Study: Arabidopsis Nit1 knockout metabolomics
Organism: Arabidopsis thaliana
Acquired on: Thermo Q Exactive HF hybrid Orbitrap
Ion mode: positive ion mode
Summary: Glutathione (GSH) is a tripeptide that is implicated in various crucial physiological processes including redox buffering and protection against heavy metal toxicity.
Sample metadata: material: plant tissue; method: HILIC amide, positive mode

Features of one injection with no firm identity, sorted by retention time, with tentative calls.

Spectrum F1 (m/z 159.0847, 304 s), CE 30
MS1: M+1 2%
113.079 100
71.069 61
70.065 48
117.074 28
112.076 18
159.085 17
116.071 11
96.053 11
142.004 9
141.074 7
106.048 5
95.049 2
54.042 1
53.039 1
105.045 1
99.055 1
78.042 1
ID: Precursor loses C2H2O to 117.074, CH2O2 to 113.079.

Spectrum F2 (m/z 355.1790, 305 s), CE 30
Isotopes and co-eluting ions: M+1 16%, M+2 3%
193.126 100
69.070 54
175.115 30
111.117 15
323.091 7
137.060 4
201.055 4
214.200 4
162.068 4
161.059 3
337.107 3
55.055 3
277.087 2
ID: Ion C15H31O7S+, likely [M+H]+ of C15H30O7S; structure open.
Possible structures for C15H30O7S [M+H]+ (probability): 0.18 C[S+]([O-])CCCCCCCCOC1OC(CO)C(O)C(O)C1O (in silico) | 0.82 other
Annotated peaks: 69.070 C5H9+ | 111.117 C8H15+ | 175.115 C9H19OS+ loss of C6H12O6 | 193.126 C9H21O2S+ loss of C6H10O5

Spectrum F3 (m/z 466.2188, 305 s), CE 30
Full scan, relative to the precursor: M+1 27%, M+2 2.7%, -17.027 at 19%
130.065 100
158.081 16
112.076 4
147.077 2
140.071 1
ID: Ranked ion formulas (unconfirmed): C22H32N3O8+ 0.86. The first would be C22H31N3O8 as [M+H]+. Assuming C22H32N3O8+: fragments: 158.081 C7H12NO3+, 130.065 C9H8N+, 112.076 C6H10NO+.

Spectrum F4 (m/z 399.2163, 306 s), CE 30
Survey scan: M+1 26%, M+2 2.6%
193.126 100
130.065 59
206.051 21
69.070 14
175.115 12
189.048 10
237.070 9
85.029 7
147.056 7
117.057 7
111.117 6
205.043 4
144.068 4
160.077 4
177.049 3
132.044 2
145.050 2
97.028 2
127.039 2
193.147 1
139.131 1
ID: Low-mass fragments fit 130.065 C9H8N+, 111.117 C8H15+, 85.029 C4H5O2+, 69.070 C5H9+. Possible markers: 130.065 (indole methylene).

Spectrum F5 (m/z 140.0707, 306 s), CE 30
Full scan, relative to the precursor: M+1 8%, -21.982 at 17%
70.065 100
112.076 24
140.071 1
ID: [M+H-H2O]+ of C7H11NO3, probably N-acetylproline, CC(=O)N1CCCC1C(=O)O. Class: Carboxylic acids and derivatives.
Possible structures for C7H11NO3 [M+H-H2O]+ (probability): 0.80 N-acetylproline, CC(=O)N1CCCC1C(=O)O | 0.20 other
Annotated peaks: 70.065 C4H8N+ pyrrolinium (proline/pyrrolidine immonium) | 112.076 C6H10NO+ loss of CO | 140.071 C7H10NO2+ precursor

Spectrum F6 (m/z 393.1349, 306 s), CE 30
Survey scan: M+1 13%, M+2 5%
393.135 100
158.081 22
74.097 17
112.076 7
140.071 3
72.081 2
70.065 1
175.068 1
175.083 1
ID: Ion formula probably C15H30KO7S+. Another ion of the same compound would help confirm this.

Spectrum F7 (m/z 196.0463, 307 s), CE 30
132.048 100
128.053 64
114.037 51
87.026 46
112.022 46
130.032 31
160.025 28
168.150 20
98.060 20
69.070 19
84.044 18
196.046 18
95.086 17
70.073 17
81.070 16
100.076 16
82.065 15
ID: Ion formula probably C6H14NO2S2+. The spectrum may be mixed.
Annotated peaks: 69.070 C5H9+ loss of CH5NO2S2 | 81.070 C6H9+ loss of H5NO2S2 | 82.065 C5H8N+ loss of CH6O2S2 | 84.044 C4H6NO+ loss of C2H8OS2 | 87.026 C4H7S+ loss of C2H7NO2S | 98.060 C5H8NO+ loss of CH6OS2 | 100.076 C5H10NO+ loss of CH4OS2 | 112.022 C5H6NS+ loss of CH8O2S | 114.037 C5H8NS+ loss of CH6O2S | 128.053 C6H10NS+ loss of H4O2S | 130.032 C5H8NOS+ loss of CH6OS | 132.048 C5H10NOS+ loss of CH4OS | 160.025 C6H10NS2+ loss of 2 H2O | 196.046 C6H14NO2S2+ precursor

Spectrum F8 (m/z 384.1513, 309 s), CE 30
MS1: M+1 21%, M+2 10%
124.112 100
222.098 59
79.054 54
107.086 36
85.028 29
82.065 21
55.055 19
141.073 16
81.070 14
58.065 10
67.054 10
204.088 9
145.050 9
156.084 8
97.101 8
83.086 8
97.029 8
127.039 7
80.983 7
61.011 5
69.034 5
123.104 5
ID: Tentatively CSCCCCCCCC(=NO)SC1OC(CO)C(O)C(O)C1O (C15H29NO6S2, [M+H]+).
Possible structures for C15H29NO6S2 [M+H]+ (probability): 0.50 CSCCCCCCCC(=NO)SC1OC(CO)C(O)C(O)C1O | 0.50 other
Annotated peaks: 55.055 C4H7+ | 58.065 C3H8N+ | 61.011 C2H5S+ | 67.054 C5H7+ | 69.034 C4H5O+ | 79.054 C6H7+ | 81.070 C6H9+ | 82.065 C5H8N+ | 83.086 C6H11+ | 85.028 C4H5O2+ | 97.029 C5H5O2+ | 97.101 C7H13+ | 107.086 C8H11+ | 124.112 C8H14N+ | 127.039 C6H7O3+ | 141.073 C8H13S+ | 145.050 C6H9O4+ | 156.084 C8H14NS+ | 204.088 C9H18NS2+ loss of C6H12O6 | 222.098 C9H20NOS2+ loss of C6H10O5
